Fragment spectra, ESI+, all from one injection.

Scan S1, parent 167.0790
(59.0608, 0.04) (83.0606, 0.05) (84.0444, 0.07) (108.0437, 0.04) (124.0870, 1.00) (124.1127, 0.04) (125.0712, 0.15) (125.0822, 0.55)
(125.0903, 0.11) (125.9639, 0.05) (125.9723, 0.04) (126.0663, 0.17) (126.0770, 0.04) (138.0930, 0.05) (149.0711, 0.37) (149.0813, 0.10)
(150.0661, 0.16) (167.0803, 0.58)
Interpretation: Fragments with one fitting formula: 126.0663 C5H8N3O+, 125.0822 C5H9N4+, 125.0712 C6H9N2O+, 84.0444 C4H6NO+, 83.0606 C4H7N2+. It comes off at 11.7 min.

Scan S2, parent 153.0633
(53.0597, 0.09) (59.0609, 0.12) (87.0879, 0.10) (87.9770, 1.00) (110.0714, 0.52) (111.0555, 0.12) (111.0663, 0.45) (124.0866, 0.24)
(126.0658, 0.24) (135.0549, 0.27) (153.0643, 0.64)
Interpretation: Fragments with one fitting formula: 111.0663 C4H7N4+, 111.0555 C5H7N2O+, 59.0609 C2H7N2+. It comes off at 11.7 min.

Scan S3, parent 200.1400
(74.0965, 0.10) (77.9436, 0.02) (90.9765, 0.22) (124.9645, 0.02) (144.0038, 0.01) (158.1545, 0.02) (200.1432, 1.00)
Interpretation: Fragments with one fitting formula: 74.0965 C4H12N+. It comes off at 11.7 min.

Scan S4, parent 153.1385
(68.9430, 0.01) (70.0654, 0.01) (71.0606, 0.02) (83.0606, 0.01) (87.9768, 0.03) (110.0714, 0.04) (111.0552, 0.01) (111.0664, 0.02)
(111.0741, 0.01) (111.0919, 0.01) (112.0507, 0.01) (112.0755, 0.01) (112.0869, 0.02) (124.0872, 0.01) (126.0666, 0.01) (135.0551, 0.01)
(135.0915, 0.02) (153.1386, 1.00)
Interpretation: Composition C9H17N2+; not identified further. This scan alone may not settle the call. It comes off at 11.8 min.

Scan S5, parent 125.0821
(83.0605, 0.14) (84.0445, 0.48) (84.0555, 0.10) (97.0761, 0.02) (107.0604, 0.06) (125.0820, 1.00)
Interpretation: Fragments with one fitting formula: 84.0555 C3H6N3+, 84.0445 C4H6NO+, 83.0605 C4H7N2+. It comes off at 11.8 min.

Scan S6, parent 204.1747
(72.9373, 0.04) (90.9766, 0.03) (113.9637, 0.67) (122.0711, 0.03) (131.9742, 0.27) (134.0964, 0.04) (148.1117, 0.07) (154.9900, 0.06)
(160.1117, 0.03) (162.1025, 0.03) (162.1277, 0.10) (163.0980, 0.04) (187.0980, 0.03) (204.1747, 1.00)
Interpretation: Best ion formula, uncertain: C14H22N+. This scan alone may not settle the call. It comes off at 11.8 min.

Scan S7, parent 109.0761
(65.0386, 0.01)[C5H5+ (loss of CH4N2)] (67.0546, 0.01)[C5H7+ (loss of CH2N2)] (68.0498, 0.05)[C4H6N+ (loss of C2H3N)] (69.0450, 0.04)[C3H5N2+ (loss of C3H4)] (77.9990, 0.01) (82.0653, 0.01)[C5H8N+ (loss of HCN)] (83.0607, 0.01)[C4H7N2+ (loss of C2H2)] (87.0041, 0.08)
(92.0492, 0.01)[C6H6N+ (loss of NH3)] (93.0448, 0.02)[C5H5N2+ (loss of CH4)] (93.0573, 0.01)[C6H7N+•] (96.0092, 0.01) (109.0761, 1.00)[C6H9N2+ precursor]
Interpretation: Composition C6H9N2+; not identified further. Likely class: Diazines. It comes off at 11.8 min.

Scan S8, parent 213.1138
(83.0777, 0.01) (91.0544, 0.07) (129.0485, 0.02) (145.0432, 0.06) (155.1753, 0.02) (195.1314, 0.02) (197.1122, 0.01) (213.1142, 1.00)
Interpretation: Best ion formula, uncertain: C12H13N4+. This scan alone may not settle the call. It comes off at 11.8 min.

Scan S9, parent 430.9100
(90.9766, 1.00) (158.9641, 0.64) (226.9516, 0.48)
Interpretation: Likely inorganic or metal-containing ion. It comes off at 11.8 min.

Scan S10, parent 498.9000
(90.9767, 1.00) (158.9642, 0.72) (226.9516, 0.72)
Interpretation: Reads as salt cluster ion (C7H3O10F6Na6+). It comes off at 11.8 min.

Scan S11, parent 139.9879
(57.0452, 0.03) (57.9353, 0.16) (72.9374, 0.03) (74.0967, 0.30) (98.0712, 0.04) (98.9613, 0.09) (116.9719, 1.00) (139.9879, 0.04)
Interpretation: Reads as nickel adduct ion (NiC4H6N2+). It comes off at 11.8 min.

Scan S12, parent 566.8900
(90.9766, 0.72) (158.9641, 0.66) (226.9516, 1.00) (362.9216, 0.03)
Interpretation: Likely inorganic or metal-containing ion. It comes off at 11.8 min.

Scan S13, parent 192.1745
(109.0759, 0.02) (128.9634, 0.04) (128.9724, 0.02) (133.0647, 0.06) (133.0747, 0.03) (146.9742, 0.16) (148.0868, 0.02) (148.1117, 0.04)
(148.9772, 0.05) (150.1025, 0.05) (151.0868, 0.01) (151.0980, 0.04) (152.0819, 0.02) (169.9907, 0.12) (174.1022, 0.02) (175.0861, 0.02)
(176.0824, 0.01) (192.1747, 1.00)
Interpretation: Composition C13H22N+; not identified further. This scan alone may not settle the call. It comes off at 11.8 min.

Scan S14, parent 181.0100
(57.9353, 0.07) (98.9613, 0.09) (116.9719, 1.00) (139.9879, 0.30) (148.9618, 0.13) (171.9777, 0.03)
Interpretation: Likely inorganic or metal-containing ion. It comes off at 11.9 min.

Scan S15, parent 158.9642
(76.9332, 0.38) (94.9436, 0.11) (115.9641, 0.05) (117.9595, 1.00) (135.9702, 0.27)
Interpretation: Likely inorganic or metal-containing ion. It comes off at 11.9 min.

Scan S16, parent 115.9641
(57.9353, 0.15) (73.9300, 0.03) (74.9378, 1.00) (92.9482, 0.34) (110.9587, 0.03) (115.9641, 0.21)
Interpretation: Likely inorganic or metal-containing ion. It comes off at 11.9 min.

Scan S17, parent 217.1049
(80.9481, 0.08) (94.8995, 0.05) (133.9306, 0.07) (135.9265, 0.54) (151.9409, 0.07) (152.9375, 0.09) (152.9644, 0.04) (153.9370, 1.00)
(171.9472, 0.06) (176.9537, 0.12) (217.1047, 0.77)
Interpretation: Likely inorganic or metal-containing ion. It comes off at 11.9 min.

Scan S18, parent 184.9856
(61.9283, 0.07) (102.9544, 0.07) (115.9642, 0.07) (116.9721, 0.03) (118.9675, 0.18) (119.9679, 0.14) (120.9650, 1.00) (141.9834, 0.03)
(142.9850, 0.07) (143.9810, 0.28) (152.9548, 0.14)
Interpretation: Likely inorganic or metal-containing ion. It comes off at 11.9 min.

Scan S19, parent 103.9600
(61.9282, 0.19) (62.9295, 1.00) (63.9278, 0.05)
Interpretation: Likely inorganic or metal-containing ion. It comes off at 11.9 min.

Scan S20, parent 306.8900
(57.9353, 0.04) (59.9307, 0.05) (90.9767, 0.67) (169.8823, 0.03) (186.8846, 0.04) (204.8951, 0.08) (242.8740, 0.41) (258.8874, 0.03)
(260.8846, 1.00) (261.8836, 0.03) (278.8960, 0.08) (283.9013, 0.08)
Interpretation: Likely inorganic or metal-containing ion. It comes off at 11.9 min.

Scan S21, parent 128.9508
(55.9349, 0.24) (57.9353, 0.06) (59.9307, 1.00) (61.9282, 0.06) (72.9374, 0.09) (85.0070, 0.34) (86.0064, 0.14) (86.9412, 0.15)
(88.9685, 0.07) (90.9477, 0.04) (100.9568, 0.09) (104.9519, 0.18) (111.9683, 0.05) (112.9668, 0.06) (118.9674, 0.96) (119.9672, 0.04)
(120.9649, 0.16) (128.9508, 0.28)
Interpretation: Likely inorganic or metal-containing ion. It comes off at 11.9 min.

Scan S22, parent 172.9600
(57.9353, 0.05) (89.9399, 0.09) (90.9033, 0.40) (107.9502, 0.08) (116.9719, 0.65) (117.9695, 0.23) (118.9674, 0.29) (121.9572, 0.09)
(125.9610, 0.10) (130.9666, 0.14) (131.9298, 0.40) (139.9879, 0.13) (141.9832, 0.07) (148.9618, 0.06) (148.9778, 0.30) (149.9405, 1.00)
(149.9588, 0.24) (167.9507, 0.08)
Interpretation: Likely inorganic or metal-containing ion. It comes off at 11.9 min.

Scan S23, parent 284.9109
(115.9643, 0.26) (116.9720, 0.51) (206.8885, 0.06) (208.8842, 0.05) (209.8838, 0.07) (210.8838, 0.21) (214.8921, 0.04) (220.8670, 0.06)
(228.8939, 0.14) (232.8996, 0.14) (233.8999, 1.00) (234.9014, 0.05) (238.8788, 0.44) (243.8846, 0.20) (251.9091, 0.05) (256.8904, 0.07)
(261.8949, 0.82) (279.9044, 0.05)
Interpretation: Likely inorganic or metal-containing ion. It comes off at 11.9 min.

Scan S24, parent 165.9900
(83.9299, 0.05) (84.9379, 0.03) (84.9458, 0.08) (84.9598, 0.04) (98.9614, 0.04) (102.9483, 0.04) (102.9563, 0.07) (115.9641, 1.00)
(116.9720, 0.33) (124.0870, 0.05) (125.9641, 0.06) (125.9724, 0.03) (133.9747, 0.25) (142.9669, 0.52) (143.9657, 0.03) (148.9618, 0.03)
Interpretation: Likely inorganic or metal-containing ion. It comes off at 11.9 min.

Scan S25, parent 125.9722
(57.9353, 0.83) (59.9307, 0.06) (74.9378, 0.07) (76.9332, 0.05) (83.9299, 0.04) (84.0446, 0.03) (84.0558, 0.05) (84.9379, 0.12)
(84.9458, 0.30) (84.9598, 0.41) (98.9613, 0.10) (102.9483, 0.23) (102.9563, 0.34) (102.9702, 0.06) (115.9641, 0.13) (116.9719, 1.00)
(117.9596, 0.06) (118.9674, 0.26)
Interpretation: Likely inorganic or metal-containing ion. It comes off at 11.9 min.

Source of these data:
Organism or sample type: Rattus
Mass spectrometer: Q Exactive
Preparation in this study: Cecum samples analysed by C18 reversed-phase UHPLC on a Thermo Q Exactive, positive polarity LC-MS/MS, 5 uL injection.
Material: cecum
Method: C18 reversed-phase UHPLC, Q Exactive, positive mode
Title: SEED - Rat Cecum
Repository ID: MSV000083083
